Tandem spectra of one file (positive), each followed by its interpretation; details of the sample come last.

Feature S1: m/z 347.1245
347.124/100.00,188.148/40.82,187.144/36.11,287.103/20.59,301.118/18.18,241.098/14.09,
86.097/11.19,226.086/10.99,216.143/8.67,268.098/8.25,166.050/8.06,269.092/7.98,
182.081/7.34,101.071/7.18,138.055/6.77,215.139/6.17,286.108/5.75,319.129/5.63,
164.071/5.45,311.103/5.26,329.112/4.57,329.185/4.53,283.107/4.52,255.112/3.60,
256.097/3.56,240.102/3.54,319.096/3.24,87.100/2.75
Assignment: Tentative composition C17H19N2O6+. (p = 0.78). Elutes at 125 s.
Peaks: 86.097 C5H12N+; 101.071 C4H9N2O+; 138.055 C7H8NO2+; 164.071 C9H10NO2+ loss of C8H9NO4; 166.050 C8H8NO3+ loss of C9H11NO3; 182.081 C9H12NO3+ loss of C8H7NO3; 226.086 C14H12NO2+ loss of C3H7NO4; 240.102 C15H14NO2+ loss of C2H5NO4; 241.098 C14H13N2O2+ loss of C3H6O4; 256.097 C15H14NO3+ loss of C2H5NO3; 268.098 C16H14NO3+ loss of CH5NO3; 269.092 C15H13N2O3+ loss of C2H6O3; 283.107 C16H15N2O3+ loss of CH2O2 + H2O; 286.108 C16H16NO4+ loss of CH3NO2; 287.103 C15H15N2O4+ loss of C2H4O2; 301.118 C16H17N2O4+ loss of CH2O2; 311.103 C17H15N2O4+ loss of 2 H2O; 319.129 C16H19N2O5+ loss of CO; 329.112 C17H17N2O5+ loss of H2O; 347.124 C17H19N2O6+ (precursor)

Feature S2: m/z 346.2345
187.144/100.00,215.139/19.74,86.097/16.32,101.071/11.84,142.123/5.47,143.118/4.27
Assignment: Tentatively Thr-Ile-Leu, CCC(C)C(NC(=O)C(N)C(C)O)C(=O)NC(CC(C)C)C(=O)O or a related isomer (C16H31N3O5, [M+H]+). (p = 0.51). Elutes at 126 s.
Ranked candidates for C16H31N3O5 [M+H]+: 0.09 Thr-Ile-Leu, CCC(C)C(NC(=O)C(N)C(C)O)C(=O)NC(CC(C)C)C(=O)O; 0.05 Thr-Ile-Ile, CCC(C)C(NC(=O)C(NC(=O)C(N)C(C)O)C(C)CC)C(=O)O; 0.05 Thr-Leu-Leu, CC(C)CC(NC(=O)C(CC(C)C)NC(=O)C(N)C(C)O)C(=O)O; 0.04 Thr-Leu-Ile, CCC(C)C(NC(=O)C(CC(C)C)NC(=O)C(N)C(C)O)C(=O)O; 0.77 none of these
Peaks: 86.097 C5H12N+; 101.071 C4H9N2O+; 142.123 C8H16NO+; 143.118 C7H15N2O+; 187.144 C9H19N2O2+ loss of C7H13NO3; 215.139 C10H19N2O3+ loss of C6H13NO2

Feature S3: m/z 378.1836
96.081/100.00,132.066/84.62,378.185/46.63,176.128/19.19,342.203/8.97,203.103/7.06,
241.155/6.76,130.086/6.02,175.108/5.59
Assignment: Small ions: 132.066 C5H10NO3+, 96.081 C6H10N+. Elutes at 127 s.

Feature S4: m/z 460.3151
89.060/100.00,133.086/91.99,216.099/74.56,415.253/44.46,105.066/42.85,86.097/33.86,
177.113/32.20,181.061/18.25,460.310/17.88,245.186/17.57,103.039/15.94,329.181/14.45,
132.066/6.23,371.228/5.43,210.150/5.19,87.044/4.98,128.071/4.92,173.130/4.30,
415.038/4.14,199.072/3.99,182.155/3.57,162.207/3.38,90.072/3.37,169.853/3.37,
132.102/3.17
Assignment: Tentative composition C20H46NO10+. (p = 0.88). Elutes at 129 s.
Peaks: 87.044 C4H7O2+; 89.060 C4H9O2+; 103.039 C4H7O3+; 133.086 C6H13O3+; 177.113 C8H17O4+; 210.150 C12H20NO2+; 329.181 C13H29O9+ loss of C7H17NO; 371.228 C16H35O9+ loss of C4H11NO; 415.253 C18H39O10+ loss of C2H7N; 460.310 C20H46NO10+ (precursor)

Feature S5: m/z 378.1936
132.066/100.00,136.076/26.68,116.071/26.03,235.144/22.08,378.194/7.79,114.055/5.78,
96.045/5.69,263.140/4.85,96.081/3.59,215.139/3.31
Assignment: Small ions: 132.066 C5H10NO3+, 116.071 C5H10NO2+, 114.055 C5H8NO2+. Elutes at 129 s.

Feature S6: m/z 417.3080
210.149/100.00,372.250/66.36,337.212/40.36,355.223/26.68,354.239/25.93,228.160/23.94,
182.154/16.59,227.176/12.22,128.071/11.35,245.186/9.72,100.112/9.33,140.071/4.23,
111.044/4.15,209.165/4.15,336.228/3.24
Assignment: Losses from the precursor: C2H7N to 372.250. Small ions: 100.112 C6H14N+. Formula candidates: C20H41N4O5+ 0.10. Elutes at 130 s.

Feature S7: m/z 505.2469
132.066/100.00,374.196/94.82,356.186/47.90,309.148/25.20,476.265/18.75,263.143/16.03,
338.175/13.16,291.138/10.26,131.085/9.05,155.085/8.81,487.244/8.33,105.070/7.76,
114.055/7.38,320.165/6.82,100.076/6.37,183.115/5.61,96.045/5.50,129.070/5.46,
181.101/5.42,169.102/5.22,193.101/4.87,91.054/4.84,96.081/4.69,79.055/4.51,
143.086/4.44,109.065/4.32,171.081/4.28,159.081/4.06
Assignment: Small ions: 169.102 C13H13+, 155.085 C12H11+, 132.066 C5H10NO3+, 131.085 C10H11+, 129.070 C10H9+, 114.055 C5H8NO2+, 105.070 C8H9+, 96.045 C5H6NO+. Elutes at 134 s.

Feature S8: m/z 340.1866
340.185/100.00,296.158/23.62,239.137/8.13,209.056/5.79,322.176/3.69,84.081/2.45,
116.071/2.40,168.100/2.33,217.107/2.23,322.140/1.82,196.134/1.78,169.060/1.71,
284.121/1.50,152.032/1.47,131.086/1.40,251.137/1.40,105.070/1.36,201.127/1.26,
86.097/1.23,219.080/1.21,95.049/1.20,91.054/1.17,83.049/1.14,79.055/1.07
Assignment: Composition C16H26N3O5+; not identified further. This scan alone may not settle the call. Elutes at 135 s.

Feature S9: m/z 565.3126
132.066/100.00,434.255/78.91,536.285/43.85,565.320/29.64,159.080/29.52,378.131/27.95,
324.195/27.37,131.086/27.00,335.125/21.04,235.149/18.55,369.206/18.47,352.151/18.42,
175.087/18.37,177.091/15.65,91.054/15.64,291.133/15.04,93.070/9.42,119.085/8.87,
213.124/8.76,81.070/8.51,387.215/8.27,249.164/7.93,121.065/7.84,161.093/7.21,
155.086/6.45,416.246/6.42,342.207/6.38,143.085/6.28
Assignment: Small ions: 155.086 C12H11+, 143.085 C11H11+, 132.066 C5H10NO3+, 131.086 C10H11+, 119.085 C9H11+, 93.070 C7H9+, 91.054 C7H7+, 81.070 C6H9+. Commonly read as 91.054 (benzyl or tropylium), though other structures fit. Formula candidates: C29H45N2O9+ 0.15. Elutes at 136 s.

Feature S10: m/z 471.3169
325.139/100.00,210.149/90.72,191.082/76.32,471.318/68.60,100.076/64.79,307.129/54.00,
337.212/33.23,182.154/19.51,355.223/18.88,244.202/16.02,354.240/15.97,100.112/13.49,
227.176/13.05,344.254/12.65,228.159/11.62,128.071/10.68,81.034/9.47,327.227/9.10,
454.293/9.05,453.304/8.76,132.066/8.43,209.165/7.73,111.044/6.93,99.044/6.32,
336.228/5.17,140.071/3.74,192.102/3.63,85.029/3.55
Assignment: Small ions: 132.066 C5H10NO3+, 100.112 C6H14N+, 81.034 C5H5O+. Formula candidates: C23H43N4O6+ 0.43. Elutes at 137 s.

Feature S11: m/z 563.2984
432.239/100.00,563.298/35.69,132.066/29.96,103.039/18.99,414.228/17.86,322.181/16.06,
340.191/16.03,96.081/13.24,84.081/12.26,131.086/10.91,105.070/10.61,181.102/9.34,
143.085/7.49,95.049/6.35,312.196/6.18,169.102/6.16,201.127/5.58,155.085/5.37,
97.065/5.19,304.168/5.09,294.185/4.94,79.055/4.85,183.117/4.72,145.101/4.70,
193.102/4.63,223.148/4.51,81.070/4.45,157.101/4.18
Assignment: Tentative composition C29H43N2O9+. This ion alone may not settle the call. (p = 0.75). Elutes at 138 s.
Peaks: 79.055 C6H7+; 81.070 C6H9+; 84.081 C5H10N+; 95.049 C6H7O+; 96.081 C6H10N+; 97.065 C6H9O+; 103.039 C4H7O3+; 105.070 C8H9+; 131.086 C10H11+; 132.066 C5H10NO3+; 143.085 C11H11+; 145.101 C11H13+; 155.085 C12H11+; 157.101 C12H13+; 169.102 C13H13+; 181.102 C14H13+; 183.117 C14H15+; 193.102 C15H13+; 201.127 C14H17O+; 223.148 C17H19+; 294.185 C20H24NO+; 304.168 C21H22NO+; 312.196 C20H26NO2+; 322.181 C21H24NO2+; 340.191 C21H26NO3+; 414.228 C24H32NO5+ loss of C5H11NO4; 432.239 C24H34NO6+ loss of C5H9NO3; 563.298 C29H43N2O9+ (precursor)

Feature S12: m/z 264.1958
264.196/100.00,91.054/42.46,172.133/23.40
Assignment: C16H26NO2+; most likely C16H26NO2 as [M]+. No structure assigned. (p = 0.90). Elutes at 139 s.
Ranked candidates for C16H26NO2 [M]+: 0.18 C[N+](C)(CCCCCCC(=O)O)Cc1ccccc1 (in silico); 0.82 none of these
Peaks: 91.054 C7H7+ loss of C9H19NO2; 172.133 C9H18NO2+ loss of C7H8; 264.196 C16H26NO2+ (precursor)

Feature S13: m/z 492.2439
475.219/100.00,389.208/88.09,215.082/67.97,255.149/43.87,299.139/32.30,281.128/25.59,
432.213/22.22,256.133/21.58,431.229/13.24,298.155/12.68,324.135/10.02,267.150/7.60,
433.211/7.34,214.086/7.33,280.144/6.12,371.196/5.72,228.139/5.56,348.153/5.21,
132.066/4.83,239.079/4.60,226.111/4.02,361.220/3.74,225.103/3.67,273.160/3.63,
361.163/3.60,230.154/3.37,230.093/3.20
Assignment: Losses from the precursor: NH3 to 475.219. Elutes at 139 s.

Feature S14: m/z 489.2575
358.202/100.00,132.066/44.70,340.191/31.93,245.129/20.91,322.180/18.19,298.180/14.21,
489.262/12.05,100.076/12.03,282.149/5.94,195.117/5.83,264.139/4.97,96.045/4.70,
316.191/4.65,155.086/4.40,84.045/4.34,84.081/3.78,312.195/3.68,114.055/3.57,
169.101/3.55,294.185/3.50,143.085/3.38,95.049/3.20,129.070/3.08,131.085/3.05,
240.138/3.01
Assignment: Composition C26H37N2O7+; not identified further. (p = 0.99). Elutes at 140 s.
Ranked candidates for C26H38N2O8 [M+H-H2O]+: 0.24 Macrotermycin D, CC1CNC(=O)C2C3C=CC(C)(O)C(OC4OCC(O)C(O)C4N)C=CC=CC3C=CC2C(O)C1O; 0.08 Macrotermycin C, CC1CNC(=O)C=CC=CC(C)(O)C(OC2OCC(O)C(O)C2N)C=CC=CC=CC=CC(O)C1O; 0.68 none of these
Peaks: 84.045 C4H6NO+; 96.045 C5H6NO+; 100.076 C5H10NO+; 132.066 C5H10NO3+; 155.086 C12H11+; 195.117 C15H15+; 245.129 C14H17N2O2+; 264.139 C18H18NO+; 282.149 C18H20NO2+; 298.180 C19H24NO2+ loss of C7H13NO5; 316.191 C19H26NO3+ loss of C7H11NO4; 322.180 C21H24NO2+ loss of C5H13NO5; 340.191 C21H26NO3+ loss of C5H11NO4; 358.202 C21H28NO4+ loss of C5H9NO3; 489.262 C26H37N2O7+ (precursor)

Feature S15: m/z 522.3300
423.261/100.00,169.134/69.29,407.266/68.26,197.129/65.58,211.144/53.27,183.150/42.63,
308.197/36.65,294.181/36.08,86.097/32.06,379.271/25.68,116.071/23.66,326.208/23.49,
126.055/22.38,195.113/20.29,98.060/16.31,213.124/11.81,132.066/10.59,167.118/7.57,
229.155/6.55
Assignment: Tentative composition C26H44N5O6+. (p = 0.63). Elutes at 144 s.
Ranked candidates for C26H43N5O6 [M+H]+: 0.09 CC(C)CC(N)C(=O)N1CCCC1C(=O)NC(C(=O)N1CCCC1C(=O)N1CCCC1C(=O)O)C(C)C; 0.08 CC=C1NC(=O)C(C(C)CC)NC(=O)C2CCCN2C(=O)C(C(C)O)N(C)C(=O)C(C(C)CC)NC1=O (in silico); 0.04 CCC(C)C(NC(=O)C1CCCN1C(=O)C1CCCN1C(=O)C(NC(=O)C1CCCN1)C(C)C)C(=O)O (in silico); 0.79 none of these
Peaks: 86.097 C5H12N+; 98.060 C5H8NO+; 116.071 C5H10NO2+; 126.055 C6H8NO2+; 132.066 C5H10NO3+; 167.118 C9H15N2O+; 169.134 C9H17N2O+; 183.150 C10H19N2O+; 195.113 C10H15N2O2+; 197.129 C10H17N2O2+; 211.144 C11H19N2O2+; 213.124 C10H17N2O3+; 229.155 C11H21N2O3+; 294.181 C15H24N3O3+; 308.197 C16H26N3O3+; 326.208 C16H28N3O4+ loss of C10H16N2O2; 379.271 C20H35N4O3+ loss of C6H9NO3; 407.266 C21H35N4O4+ loss of C5H9NO2; 423.261 C21H35N4O5+ loss of C5H9NO

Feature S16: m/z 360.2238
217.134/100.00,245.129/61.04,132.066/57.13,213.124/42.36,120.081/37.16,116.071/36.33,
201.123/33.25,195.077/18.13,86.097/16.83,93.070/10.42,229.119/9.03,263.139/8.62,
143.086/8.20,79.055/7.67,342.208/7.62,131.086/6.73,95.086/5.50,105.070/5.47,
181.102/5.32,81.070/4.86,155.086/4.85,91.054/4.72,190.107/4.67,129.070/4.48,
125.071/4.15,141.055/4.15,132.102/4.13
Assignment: Small ions: 143.086 C11H11+, 132.066 C5H10NO3+, 131.086 C10H11+, 120.081 C8H10N+, 116.071 C5H10NO2+, 105.070 C8H9+, 95.086 C7H11+, 93.070 C7H9+, 86.097 C5H12N+, 79.055 C6H7+. Commonly read as 120.081 (phenylalanine immonium), 86.097 (leucine or isoleucine immonium), though other structures fit. Elutes at 145 s.

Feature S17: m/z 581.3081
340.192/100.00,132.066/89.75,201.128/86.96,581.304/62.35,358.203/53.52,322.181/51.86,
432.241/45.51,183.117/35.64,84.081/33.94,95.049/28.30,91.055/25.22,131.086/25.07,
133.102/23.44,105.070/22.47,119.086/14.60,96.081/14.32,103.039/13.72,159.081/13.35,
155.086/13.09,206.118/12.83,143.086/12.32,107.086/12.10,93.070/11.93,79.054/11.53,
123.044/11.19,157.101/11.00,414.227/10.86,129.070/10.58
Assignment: C29H45N2O10+; most likely C29H44N2O10 as [M+H]+. No structure assigned. (p = 0.82). Elutes at 146 s.
Peaks: 79.054 C6H7+; 84.081 C5H10N+; 91.055 C7H7+; 93.070 C7H9+; 95.049 C6H7O+; 96.081 C6H10N+; 103.039 C4H7O3+; 105.070 C8H9+; 107.086 C8H11+; 119.086 C9H11+; 123.044 C7H7O2+; 129.070 C10H9+; 131.086 C10H11+; 132.066 C5H10NO3+; 133.102 C10H13+; 143.086 C11H11+; 155.086 C12H11+; 157.101 C12H13+; 159.081 C11H11O+; 183.117 C14H15+; 201.128 C14H17O+; 206.118 C12H16NO2+; 340.192 C21H26NO3+; 358.203 C21H28NO4+; 414.227 C24H32NO5+ loss of C5H13NO5; 581.304 C29H45N2O10+ (precursor)

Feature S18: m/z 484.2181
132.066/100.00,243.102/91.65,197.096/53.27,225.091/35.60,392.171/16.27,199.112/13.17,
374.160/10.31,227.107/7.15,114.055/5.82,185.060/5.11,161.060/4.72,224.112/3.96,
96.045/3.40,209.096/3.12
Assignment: Tentative composition C23H34NO10+. (p = 0.81). Elutes at 147 s.
Peaks: 161.060 C10H9O2+; 185.060 C12H9O2+; 197.096 C14H13O+; 199.112 C14H15O+; 225.091 C15H13O2+; 227.107 C15H15O2+; 243.102 C15H15O3+; 374.160 C20H24NO6+ loss of C3H10O4; 392.171 C20H26NO7+ loss of C3H8O3

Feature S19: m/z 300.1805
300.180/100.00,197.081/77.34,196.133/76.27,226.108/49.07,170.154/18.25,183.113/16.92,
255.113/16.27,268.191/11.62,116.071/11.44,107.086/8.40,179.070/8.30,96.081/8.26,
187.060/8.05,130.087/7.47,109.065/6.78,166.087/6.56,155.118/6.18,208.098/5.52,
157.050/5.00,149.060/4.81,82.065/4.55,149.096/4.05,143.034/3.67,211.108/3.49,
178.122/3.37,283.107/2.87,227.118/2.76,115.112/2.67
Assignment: Tentative composition C15H26NO5+. (p = 0.81). Elutes at 148 s.
Peaks: 82.065 C5H8N+; 96.081 C6H10N+; 107.086 C8H11+ loss of C7H15NO5; 109.065 C7H9O+ loss of C8H17NO4; 116.071 C5H10NO2+ loss of C10H16O3; 130.087 C6H12NO2+ loss of C9H14O3; 143.034 C6H7O4+ loss of C9H19NO; 149.060 C9H9O2+ loss of C6H17NO3; 149.096 C10H13O+ loss of C5H13NO4; 157.050 C7H9O4+ loss of C8H17NO; 166.087 C9H12NO2+ loss of C6H14O3; 170.154 C10H20NO+ loss of C5H6O4; 178.122 C11H16NO+ loss of C4H10O4; 187.060 C8H11O5+ loss of C7H15N; 196.133 C11H18NO2+ loss of C4H8O3; 197.081 C10H13O4+ loss of C5H13NO; 226.108 C11H16NO4+ loss of C4H10O; 300.180 C15H26NO5+ (precursor)

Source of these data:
Organism or sample type: Amycolatopsis
MS platform: Q-Exactive
Preparation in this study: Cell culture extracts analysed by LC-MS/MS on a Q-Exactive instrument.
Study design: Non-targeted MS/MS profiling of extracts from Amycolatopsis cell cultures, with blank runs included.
Material: cell culture extract
Method: Q-Exactive LC-MS/MS
Project: Amycolatopsis Extracts
MassIVE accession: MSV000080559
